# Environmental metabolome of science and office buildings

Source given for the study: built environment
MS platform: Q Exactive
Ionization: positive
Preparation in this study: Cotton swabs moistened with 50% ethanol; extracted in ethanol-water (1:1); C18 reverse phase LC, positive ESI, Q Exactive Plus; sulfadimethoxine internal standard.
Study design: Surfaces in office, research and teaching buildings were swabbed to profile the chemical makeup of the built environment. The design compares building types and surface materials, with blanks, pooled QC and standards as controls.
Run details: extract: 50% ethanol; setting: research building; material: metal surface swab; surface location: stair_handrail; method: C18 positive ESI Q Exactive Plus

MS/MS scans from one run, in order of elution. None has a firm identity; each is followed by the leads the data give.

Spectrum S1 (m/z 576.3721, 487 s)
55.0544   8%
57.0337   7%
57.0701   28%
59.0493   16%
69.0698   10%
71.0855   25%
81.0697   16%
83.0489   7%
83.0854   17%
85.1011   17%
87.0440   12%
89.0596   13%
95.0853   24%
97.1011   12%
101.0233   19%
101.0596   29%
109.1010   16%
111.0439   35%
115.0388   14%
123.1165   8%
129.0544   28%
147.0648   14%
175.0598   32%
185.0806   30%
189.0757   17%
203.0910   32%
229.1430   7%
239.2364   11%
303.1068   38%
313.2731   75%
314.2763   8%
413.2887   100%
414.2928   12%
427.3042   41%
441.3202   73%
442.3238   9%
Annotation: Tentative composition C29H54NO10+.
Fragment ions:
  m/z 441.3202 C25H45O6+
  m/z 427.3042 C24H43O6+
  m/z 413.2887 C23H41O6+
  m/z 313.2731 C19H37O3+
  m/z 303.1068 C13H19O8+
  m/z 239.2364 C16H31O+
  m/z 229.1430 C12H21O4+
  m/z 203.0910 C9H15O5+
  m/z 189.0757 C8H13O5+
  m/z 185.0806 C9H13O4+
  m/z 175.0598 C7H11O5+
  m/z 147.0648 C6H11O4+
  m/z 129.0544 C6H9O3+
  m/z 123.1165 C9H15+
  m/z 115.0388 C5H7O3+
  m/z 111.0439 C6H7O2+
  m/z 109.1010 C8H13+
  m/z 101.0596 C5H9O2+
  m/z 101.0233 C4H5O3+
  m/z 97.1011 C7H13+
  m/z 95.0853 C7H11+
  m/z 89.0596 C4H9O2+
  m/z 87.0440 C4H7O2+
  m/z 85.1011 C6H13+
  m/z 83.0854 C6H11+
  m/z 83.0489 C5H7O+
  m/z 81.0697 C6H9+
  m/z 71.0855 C5H11+
  m/z 69.0698 C5H9+
  m/z 59.0493 C3H7O+
  m/z 57.0701 C4H9+
  m/z 57.0337 C3H5O+
  m/z 55.0544 C4H7+

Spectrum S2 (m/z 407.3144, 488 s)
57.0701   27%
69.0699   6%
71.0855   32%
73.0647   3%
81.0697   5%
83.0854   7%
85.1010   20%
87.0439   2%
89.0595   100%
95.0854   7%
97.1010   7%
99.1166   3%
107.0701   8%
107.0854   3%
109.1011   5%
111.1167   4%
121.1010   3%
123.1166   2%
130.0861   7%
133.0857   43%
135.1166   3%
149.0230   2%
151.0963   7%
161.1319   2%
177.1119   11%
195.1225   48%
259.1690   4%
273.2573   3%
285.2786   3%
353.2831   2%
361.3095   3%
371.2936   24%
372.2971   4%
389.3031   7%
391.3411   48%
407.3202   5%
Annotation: C25H43O4+; most likely C25H42O4 as [M+H]+. No structure assigned.
Fragment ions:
  m/z 389.3031 C25H41O3+
  m/z 371.2936 C25H39O2+
  m/z 151.0963 C6H15O4+
  m/z 111.1167 C8H15+
  m/z 109.1011 C8H13+
  m/z 107.0701 C4H11O3+
  m/z 97.1010 C7H13+
  m/z 95.0854 C7H11+
  m/z 85.1010 C6H13+
  m/z 83.0854 C6H11+
  m/z 81.0697 C6H9+
  m/z 71.0855 C5H11+
  m/z 69.0699 C5H9+
  m/z 57.0701 C4H9+

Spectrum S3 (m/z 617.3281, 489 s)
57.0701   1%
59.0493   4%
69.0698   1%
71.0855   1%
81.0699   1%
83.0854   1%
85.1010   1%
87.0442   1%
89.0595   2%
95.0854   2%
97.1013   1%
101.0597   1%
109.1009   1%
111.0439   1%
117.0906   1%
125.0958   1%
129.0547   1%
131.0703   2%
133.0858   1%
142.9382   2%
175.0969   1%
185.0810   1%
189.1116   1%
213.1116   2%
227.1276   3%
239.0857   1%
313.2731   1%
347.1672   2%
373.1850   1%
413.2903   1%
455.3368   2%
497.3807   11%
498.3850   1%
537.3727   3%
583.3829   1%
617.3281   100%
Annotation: Neutral losses: SO3 to 537.3727. Low-mass fragments fit 133.0858 C6H13O3+, 131.0703 C6H11O3+, 129.0547 C6H9O3+, 125.0958 C8H13O+, 117.0906 C6H13O2+, 111.0439 C6H7O2+, 109.1009 C8H13+, 101.0597 C5H9O2+, 97.1013 C7H13+, 95.0854 C7H11+, 89.0595 C4H9O2+, 87.0442 C4H7O2+, 85.1010 C6H13+, 83.0854 C6H11+, 81.0699 C6H9+, 71.0855 C5H11+, 69.0698 C5H9+, 59.0493 C3H7O+, 57.0701 C4H9+. No formula scored well. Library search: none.

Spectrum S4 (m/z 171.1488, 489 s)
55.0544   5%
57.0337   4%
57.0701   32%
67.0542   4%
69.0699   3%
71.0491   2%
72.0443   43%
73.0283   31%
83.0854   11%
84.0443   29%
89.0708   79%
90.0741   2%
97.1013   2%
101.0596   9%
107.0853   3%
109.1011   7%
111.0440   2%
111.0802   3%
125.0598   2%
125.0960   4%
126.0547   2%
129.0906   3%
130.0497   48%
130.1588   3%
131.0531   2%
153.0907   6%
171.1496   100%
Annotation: Tentatively 3-Cyclohexyl-1,1-dimethylurea, CN(C)C(=O)NC1CCCCC1 or a related isomer (C9H18N2O, [M+H]+).
Fragment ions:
  m/z 171.1496 C9H19N2O+ precursor
  m/z 125.0960 C8H13O+
  m/z 109.1011 C8H13+
  m/z 107.0853 C8H11+
  m/z 89.0708 C3H9N2O+
  m/z 84.0443 C4H6NO+
  m/z 83.0854 C6H11+
  m/z 72.0443 C3H6NO+
  m/z 67.0542 C5H7+
  m/z 57.0701 C4H9+
  m/z 57.0337 C3H5O+
  m/z 55.0544 C4H7+
Ranked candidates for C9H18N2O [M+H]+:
  3-Cyclohexyl-1,1-dimethylurea, CN(C)C(=O)NC1CCCCC1, p=0.26
  none of these, p=0.74

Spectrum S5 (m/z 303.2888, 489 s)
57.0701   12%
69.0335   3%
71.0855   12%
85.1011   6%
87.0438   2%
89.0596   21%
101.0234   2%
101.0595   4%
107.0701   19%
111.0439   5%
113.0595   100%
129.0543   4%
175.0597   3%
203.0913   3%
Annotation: C18H39O3+; most likely C18H38O3 as [M+H]+. No structure assigned.

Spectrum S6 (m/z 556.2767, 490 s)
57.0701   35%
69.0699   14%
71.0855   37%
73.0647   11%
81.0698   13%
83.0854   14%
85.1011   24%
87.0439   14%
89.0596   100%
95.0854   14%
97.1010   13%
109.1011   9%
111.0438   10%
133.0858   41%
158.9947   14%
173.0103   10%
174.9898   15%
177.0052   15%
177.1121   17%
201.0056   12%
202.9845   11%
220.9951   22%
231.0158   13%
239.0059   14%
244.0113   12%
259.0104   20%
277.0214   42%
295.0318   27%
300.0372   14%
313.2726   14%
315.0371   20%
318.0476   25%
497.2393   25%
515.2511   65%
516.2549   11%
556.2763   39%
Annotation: Low-mass fragments fit 133.0858 C6H13O3+, 111.0438 C6H7O2+, 109.1011 C8H13+, 97.1010 C7H13+, 95.0854 C7H11+, 89.0596 C4H9O2+, 87.0439 C4H7O2+, 85.1011 C6H13+, 83.0854 C6H11+, 81.0698 C6H9+, 73.0647 C4H9O+, 71.0855 C5H11+, 69.0699 C5H9+, 57.0701 C4H9+. Ranked ion formulas (unconfirmed): C24H46NO11S+ 0.40. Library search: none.

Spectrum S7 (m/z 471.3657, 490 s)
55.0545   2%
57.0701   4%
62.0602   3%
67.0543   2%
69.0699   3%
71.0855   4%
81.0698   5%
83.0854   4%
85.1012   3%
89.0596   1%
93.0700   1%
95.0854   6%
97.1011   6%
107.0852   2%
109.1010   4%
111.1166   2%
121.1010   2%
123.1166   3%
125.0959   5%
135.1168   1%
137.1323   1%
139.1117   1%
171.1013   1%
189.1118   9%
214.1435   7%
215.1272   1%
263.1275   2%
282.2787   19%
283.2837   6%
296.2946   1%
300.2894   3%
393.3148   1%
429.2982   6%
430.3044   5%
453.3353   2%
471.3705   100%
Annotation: Low-mass fragments fit 171.1013 C9H15O3+, 139.1117 C9H15O+, 137.1323 C10H17+, 135.1168 C10H15+, 125.0959 C8H13O+, 123.1166 C9H15+, 121.1010 C9H13+, 111.1166 C8H15+, 109.1010 C8H13+, 107.0852 C8H11+, 97.1011 C7H13+, 95.0854 C7H11+, 93.0700 C7H9+, 89.0596 C4H9O2+, 85.1012 C6H13+, 83.0854 C6H11+, 81.0698 C6H9+, 71.0855 C5H11+, 69.0699 C5H9+, 67.0543 C5H7+, 62.0602 C2H8NO+, 57.0701 C4H9+, 55.0545 C4H7+. No formula scored well. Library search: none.

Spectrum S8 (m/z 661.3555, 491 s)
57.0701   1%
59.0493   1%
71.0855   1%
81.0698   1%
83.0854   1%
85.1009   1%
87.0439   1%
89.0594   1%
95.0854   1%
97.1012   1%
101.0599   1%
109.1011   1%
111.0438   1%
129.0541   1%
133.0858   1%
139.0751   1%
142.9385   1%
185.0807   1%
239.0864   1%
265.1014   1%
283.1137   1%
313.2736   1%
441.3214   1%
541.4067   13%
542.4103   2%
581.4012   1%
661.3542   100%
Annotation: Low-mass fragments fit 133.0858 C6H13O3+, 129.0541 C6H9O3+, 111.0438 C6H7O2+, 109.1011 C8H13+, 101.0599 C5H9O2+, 97.1012 C7H13+, 95.0854 C7H11+, 89.0594 C4H9O2+, 87.0439 C4H7O2+, 83.0854 C6H11+, 81.0698 C6H9+, 71.0855 C5H11+, 59.0493 C3H7O+, 57.0701 C4H9+. No formula scored well. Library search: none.

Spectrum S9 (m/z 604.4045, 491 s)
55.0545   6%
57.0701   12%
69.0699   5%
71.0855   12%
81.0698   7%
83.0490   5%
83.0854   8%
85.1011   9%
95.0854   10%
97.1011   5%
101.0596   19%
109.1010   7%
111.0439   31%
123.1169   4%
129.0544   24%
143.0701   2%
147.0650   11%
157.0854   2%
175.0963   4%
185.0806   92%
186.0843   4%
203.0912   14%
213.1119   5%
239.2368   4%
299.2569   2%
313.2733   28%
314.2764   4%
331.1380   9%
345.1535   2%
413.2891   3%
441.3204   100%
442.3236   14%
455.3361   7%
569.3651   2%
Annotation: Tentative composition C31H58NO10+.
Fragment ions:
  m/z 455.3361 C26H47O6+
  m/z 441.3204 C25H45O6+
  m/z 331.1380 C15H23O8+
  m/z 313.2733 C19H37O3+
  m/z 213.1119 C11H17O4+
  m/z 203.0912 C9H15O5+
  m/z 185.0806 C9H13O4+
  m/z 147.0650 C6H11O4+
  m/z 129.0544 C6H9O3+
  m/z 111.0439 C6H7O2+
  m/z 109.1010 C8H13+
  m/z 101.0596 C5H9O2+
  m/z 97.1011 C7H13+
  m/z 95.0854 C7H11+
  m/z 85.1011 C6H13+
  m/z 83.0854 C6H11+
  m/z 83.0490 C5H7O+
  m/z 81.0698 C6H9+
  m/z 71.0855 C5H11+
  m/z 69.0699 C5H9+
  m/z 57.0701 C4H9+
  m/z 55.0545 C4H7+

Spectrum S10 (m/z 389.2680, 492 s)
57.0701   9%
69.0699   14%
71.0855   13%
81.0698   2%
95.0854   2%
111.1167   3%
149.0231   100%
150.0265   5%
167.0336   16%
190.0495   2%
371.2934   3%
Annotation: C24H37O4+; most likely C24H36O4 as [M+H]+. No structure assigned. Likely class: Benzene and substituted derivatives.
Fragment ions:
  m/z 167.0336 C8H7O4+
  m/z 149.0231 C8H5O3+
  m/z 71.0855 C5H11+
  m/z 69.0699 C5H9+
  m/z 57.0701 C4H9+
Ranked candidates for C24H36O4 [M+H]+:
  2-O-(2-cyclohexylethyl) 1-O-octyl benzene-1,2-dicarboxylate, CCCCCCCCOC(=O)c1ccccc1C(=O)OCCC1CCCCC1, p=0.14
  CCCCC(CC)COC(=O)c1ccccc1C(=O)OCCC1CCCCC1, p=0.14
  2-O-(2-ethylcyclohexyl) 1-O-octyl benzene-1,2-dicarboxylate, CCCCCCCCOC(=O)c1ccccc1C(=O)OC1CCCCC1CC, p=0.05
  none of these, p=0.67

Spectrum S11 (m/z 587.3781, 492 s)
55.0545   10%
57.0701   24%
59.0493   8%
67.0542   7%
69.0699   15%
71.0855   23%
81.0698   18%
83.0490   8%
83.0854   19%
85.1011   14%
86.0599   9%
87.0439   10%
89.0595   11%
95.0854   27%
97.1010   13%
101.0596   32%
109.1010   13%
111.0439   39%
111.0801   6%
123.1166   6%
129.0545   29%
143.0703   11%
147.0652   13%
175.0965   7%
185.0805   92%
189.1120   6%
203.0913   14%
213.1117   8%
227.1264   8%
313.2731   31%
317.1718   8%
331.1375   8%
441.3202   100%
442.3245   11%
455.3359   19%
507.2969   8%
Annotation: Tentative composition C31H55O10+.
Fragment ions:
  m/z 455.3359 C26H47O6+
  m/z 441.3202 C25H45O6+
  m/z 331.1375 C15H23O8+
  m/z 313.2731 C19H37O3+
  m/z 213.1117 C11H17O4+
  m/z 203.0913 C9H15O5+
  m/z 189.1120 C9H17O4+
  m/z 185.0805 C9H13O4+
  m/z 175.0965 C8H15O4+
  m/z 147.0652 C6H11O4+
  m/z 143.0703 C7H11O3+
  m/z 129.0545 C6H9O3+
  m/z 123.1166 C9H15+
  m/z 111.0801 C7H11O+
  m/z 111.0439 C6H7O2+
  m/z 109.1010 C8H13+
  m/z 101.0596 C5H9O2+
  m/z 97.1010 C7H13+
  m/z 95.0854 C7H11+
  m/z 89.0595 C4H9O2+
  m/z 87.0439 C4H7O2+
  m/z 85.1011 C6H13+
  m/z 83.0854 C6H11+
  m/z 83.0490 C5H7O+
  m/z 81.0698 C6H9+
  m/z 71.0855 C5H11+
  m/z 69.0699 C5H9+
  m/z 67.0542 C5H7+
  m/z 59.0493 C3H7O+
  m/z 57.0701 C4H9+
  m/z 55.0545 C4H7+

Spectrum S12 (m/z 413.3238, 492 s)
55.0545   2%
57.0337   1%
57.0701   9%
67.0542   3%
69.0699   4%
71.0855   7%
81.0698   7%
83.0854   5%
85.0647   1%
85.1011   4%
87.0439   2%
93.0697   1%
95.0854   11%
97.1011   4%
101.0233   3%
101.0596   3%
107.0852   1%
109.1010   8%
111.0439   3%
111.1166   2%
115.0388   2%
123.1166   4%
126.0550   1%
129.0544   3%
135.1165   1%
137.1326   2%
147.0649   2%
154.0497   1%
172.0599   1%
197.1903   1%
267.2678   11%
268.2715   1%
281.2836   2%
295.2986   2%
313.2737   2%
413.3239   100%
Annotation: Tentative composition C24H45O5+. Another ion of the same compound would help confirm this.
Fragment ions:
  m/z 413.3239 C24H45O5+ precursor
  m/z 313.2737 C19H37O3+
  m/z 295.2986 C20H39O+
  m/z 281.2836 C19H37O+
  m/z 267.2678 C18H35O+
  m/z 197.1903 C13H25O+
  m/z 147.0649 C6H11O4+
  m/z 137.1326 C10H17+
  m/z 135.1165 C10H15+
  m/z 129.0544 C6H9O3+
  m/z 123.1166 C9H15+
  m/z 115.0388 C5H7O3+
  m/z 111.1166 C8H15+
  m/z 111.0439 C6H7O2+
  m/z 109.1010 C8H13+
  m/z 107.0852 C8H11+
  m/z 101.0596 C5H9O2+
  m/z 101.0233 C4H5O3+
  m/z 97.1011 C7H13+
  m/z 95.0854 C7H11+
  m/z 93.0697 C7H9+
  m/z 87.0439 C4H7O2+
  m/z 85.1011 C6H13+
  m/z 85.0647 C5H9O+
  m/z 83.0854 C6H11+
  m/z 81.0698 C6H9+
  m/z 71.0855 C5H11+
  m/z 69.0699 C5H9+
  m/z 67.0542 C5H7+
  m/z 57.0701 C4H9+
  m/z 57.0337 C3H5O+
  m/z 55.0545 C4H7+

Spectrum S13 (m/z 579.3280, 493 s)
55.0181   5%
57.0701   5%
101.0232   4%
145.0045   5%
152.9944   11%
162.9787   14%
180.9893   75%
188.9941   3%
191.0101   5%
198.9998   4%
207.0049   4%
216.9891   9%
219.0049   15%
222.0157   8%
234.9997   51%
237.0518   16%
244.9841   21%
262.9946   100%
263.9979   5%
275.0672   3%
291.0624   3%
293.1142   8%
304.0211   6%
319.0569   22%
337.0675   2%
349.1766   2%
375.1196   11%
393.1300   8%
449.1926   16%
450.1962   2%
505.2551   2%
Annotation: Tentative composition C28H52O10P+.
Fragment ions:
  m/z 449.1926 C20H34O9P+
  m/z 393.1300 C16H26O9P+
  m/z 293.1142 C12H22O6P+
  m/z 262.9946 C8H8O8P+
  m/z 244.9841 C8H6O7P+
  m/z 237.0518 C8H14O6P+
  m/z 234.9997 C7H8O7P+
  m/z 219.0049 C7H8O6P+
  m/z 216.9891 C7H6O6P+
  m/z 191.0101 C6H8O5P+
  m/z 180.9893 C4H6O6P+
  m/z 162.9787 C4H4O5P+
  m/z 152.9944 C3H6O5P+
  m/z 145.0045 C5H6O3P+
  m/z 57.0701 C4H9+
  m/z 55.0181 C3H3O+

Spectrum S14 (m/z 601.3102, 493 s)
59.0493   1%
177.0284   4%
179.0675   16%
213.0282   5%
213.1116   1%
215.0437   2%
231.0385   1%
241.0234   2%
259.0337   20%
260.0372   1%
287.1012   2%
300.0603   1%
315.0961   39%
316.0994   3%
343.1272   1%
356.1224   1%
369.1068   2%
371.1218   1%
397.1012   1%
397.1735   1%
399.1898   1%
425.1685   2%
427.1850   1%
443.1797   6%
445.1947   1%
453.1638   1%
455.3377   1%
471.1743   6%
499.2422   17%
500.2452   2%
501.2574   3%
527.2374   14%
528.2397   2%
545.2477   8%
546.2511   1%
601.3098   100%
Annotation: C28H51NaO10P+; most likely C28H51O10P as [M+Na]+. No structure assigned.
Fragment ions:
  m/z 601.3098 C28H51NaO10P+ precursor
  m/z 545.2477 C24H43NaO10P+
  m/z 527.2374 C24H41NaO9P+
  m/z 501.2574 C23H43NaO8P+
  m/z 499.2422 C23H41NaO8P+
  m/z 471.1743 C20H33NaO9P+
  m/z 443.1797 C19H33NaO8P+
  m/z 425.1685 C19H31NaO7P+
  m/z 369.1068 C15H23NaO7P+
  m/z 315.0961 C12H21NaO6P+
  m/z 287.1012 C11H21NaO5P+
  m/z 259.0337 C8H13NaO6P+
  m/z 241.0234 C8H11NaO5P+
  m/z 215.0437 C7H13NaO4P+
  m/z 213.0282 C7H11NaO4P+
  m/z 179.0675 C8H12NaO3+
  m/z 177.0284 C4H11NaO4P+

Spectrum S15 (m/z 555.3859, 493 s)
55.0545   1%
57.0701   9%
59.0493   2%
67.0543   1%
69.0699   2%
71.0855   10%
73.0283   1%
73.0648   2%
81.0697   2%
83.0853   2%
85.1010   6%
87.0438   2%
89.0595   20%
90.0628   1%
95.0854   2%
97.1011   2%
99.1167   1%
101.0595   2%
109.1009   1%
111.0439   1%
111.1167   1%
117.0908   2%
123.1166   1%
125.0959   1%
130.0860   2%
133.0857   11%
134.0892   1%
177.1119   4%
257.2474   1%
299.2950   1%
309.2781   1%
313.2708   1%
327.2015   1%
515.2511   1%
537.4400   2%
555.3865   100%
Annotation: Low-mass fragments fit 133.0857 C6H13O3+, 130.0860 C6H12NO2+, 117.0908 C6H13O2+, 111.1167 C8H15+, 111.0439 C6H7O2+, 109.1009 C8H13+, 101.0595 C5H9O2+, 97.1011 C7H13+, 95.0854 C7H11+, 89.0595 C4H9O2+, 87.0438 C4H7O2+, 85.1010 C6H13+, 83.0853 C6H11+, 81.0697 C6H9+, 73.0648 C4H9O+, 73.0283 C3H5O2+, 71.0855 C5H11+, 69.0699 C5H9+, 59.0493 C3H7O+, 57.0701 C4H9+, 55.0545 C4H7+. No formula scored well. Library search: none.

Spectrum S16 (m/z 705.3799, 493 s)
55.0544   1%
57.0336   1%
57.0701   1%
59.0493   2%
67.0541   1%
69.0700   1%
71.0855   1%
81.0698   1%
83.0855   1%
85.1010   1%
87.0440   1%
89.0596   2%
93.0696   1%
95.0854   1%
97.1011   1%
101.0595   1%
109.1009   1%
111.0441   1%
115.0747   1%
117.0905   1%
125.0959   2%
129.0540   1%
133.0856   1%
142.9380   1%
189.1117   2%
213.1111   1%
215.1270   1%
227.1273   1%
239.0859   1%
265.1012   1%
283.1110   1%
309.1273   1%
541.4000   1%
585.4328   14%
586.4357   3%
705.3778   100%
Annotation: Low-mass fragments fit 133.0856 C6H13O3+, 125.0959 C8H13O+, 117.0905 C6H13O2+, 111.0441 C6H7O2+, 109.1009 C8H13+, 101.0595 C5H9O2+, 97.1011 C7H13+, 95.0854 C7H11+, 89.0596 C4H9O2+, 87.0440 C4H7O2+, 85.1010 C6H13+, 83.0855 C6H11+, 81.0698 C6H9+, 71.0855 C5H11+, 69.0700 C5H9+, 67.0541 C5H7+, 59.0493 C3H7O+, 57.0701 C4H9+, 57.0336 C3H5O+. No formula scored well. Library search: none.
